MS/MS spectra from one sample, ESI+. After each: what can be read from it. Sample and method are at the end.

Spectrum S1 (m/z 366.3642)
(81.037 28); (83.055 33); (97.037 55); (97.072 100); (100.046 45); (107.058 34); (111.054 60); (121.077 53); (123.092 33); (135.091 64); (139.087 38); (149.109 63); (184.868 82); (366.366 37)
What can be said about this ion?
No confident match or formula. Retention 520 s.

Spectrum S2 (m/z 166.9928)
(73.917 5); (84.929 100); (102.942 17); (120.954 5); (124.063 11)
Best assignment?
Reads as inorganic or metal-containing ion. (p = 0.80). Retention 149 s.

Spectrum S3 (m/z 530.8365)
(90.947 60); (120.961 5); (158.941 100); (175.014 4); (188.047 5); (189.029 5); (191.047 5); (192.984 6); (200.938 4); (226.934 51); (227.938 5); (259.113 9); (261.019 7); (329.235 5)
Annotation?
Reads as inorganic or metal-containing ion. (p = 0.80). Retention 685 s.

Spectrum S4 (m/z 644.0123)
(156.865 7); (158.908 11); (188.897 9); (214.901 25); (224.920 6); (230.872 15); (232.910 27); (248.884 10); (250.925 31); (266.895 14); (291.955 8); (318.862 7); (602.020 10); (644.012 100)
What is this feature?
Reads as inorganic or metal-containing ion. This scan alone may not settle the call. (p = 0.78). Retention 742 s.

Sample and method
Species named by the depositors: Rivulariaceae
Mass spectrometer: maXis
Method: C18 reversed phase LC-MS/MS, maXis Q-TOF, ESI
Study: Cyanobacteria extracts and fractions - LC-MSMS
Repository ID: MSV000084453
